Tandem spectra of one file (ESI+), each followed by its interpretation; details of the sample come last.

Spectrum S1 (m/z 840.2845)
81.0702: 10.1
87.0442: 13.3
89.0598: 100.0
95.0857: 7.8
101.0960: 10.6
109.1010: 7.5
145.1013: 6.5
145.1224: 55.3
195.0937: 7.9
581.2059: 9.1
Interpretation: Fragments with one fitting formula: 145.1224 C8H17O2+, 145.1013 C11H13+, 109.1010 C8H13+, 101.0960 C6H13O+, 95.0857 C7H11+, 89.0598 C4H9O2+, 87.0442 C4H7O2+, 81.0702 C6H9+. No formula scored well. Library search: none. Retention 12.7 min.

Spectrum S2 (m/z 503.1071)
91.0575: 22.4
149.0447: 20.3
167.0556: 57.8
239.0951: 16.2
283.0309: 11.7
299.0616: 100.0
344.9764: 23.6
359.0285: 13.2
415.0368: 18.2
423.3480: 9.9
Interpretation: Reads as siloxane background ion. Retention 12.1 min.

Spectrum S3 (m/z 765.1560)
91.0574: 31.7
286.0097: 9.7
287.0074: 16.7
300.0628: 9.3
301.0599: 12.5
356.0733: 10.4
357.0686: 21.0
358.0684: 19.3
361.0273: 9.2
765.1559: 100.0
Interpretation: No formula scored well. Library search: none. Retention 12.7 min.

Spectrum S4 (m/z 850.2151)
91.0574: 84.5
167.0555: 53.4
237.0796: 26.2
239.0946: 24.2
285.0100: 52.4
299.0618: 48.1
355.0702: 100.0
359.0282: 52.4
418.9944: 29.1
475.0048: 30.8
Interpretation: Reads as siloxane background ion. Retention 13.1 min.

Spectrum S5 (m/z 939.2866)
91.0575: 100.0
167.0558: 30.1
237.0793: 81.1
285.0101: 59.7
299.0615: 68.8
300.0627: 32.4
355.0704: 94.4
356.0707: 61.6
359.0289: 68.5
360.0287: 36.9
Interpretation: Reads as siloxane background ion. Retention 12.8 min.

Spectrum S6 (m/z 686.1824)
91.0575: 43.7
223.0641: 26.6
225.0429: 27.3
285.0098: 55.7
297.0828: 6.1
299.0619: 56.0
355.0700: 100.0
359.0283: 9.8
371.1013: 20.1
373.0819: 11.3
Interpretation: Reads as siloxane background ion. Retention 12.4 min.

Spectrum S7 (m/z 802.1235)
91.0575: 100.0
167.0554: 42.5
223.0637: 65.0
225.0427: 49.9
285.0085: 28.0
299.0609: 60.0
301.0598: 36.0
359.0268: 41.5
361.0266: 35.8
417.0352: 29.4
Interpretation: No formula scored well. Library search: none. Retention 12.4 min.

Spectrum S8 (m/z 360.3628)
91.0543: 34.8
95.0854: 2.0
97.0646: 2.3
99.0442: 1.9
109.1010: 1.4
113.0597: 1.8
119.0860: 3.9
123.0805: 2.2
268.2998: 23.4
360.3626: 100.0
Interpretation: [M]+ of C25H46N: Cetalkonium, CCCCCCCCCCCCCCCC[N+](C)(C)Cc1ccccc1, or an isomer much like it. Likely class: Benzene and substituted derivatives. This scan alone may not settle the call. Retention 12.2 min.
Chance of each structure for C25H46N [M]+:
  Cetalkonium, CCCCCCCCCCCCCCCC[N+](C)(C)Cc1ccccc1: 0.90
  other: 0.10
Assigned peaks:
  91.0543 = C7H7+
  95.0854 = C7H11+
  109.1010 = C8H13+
  119.0860 = C9H11+
  268.2998 = C18H38N+ (C7H8 lost)
  360.3626 = C25H46N+ (precursor)

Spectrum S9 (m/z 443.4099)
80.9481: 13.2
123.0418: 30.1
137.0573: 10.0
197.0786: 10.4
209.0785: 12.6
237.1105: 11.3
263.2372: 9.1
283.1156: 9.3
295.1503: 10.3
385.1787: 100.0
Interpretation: Ion formula probably C27H55O4+. This scan alone may not settle the call. Much of the strong signal is not assigned to this ion. Retention 13.1 min.

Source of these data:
Source given for the study: environmental samples
Acquired on: Q Exactive
Preparation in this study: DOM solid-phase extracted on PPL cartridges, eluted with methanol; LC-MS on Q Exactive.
Extract: PPL solid-phase extraction, methanol
Material: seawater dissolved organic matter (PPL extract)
Setting: water depth 12 m
Project: DOM - Patagonia Fjord
Keywords: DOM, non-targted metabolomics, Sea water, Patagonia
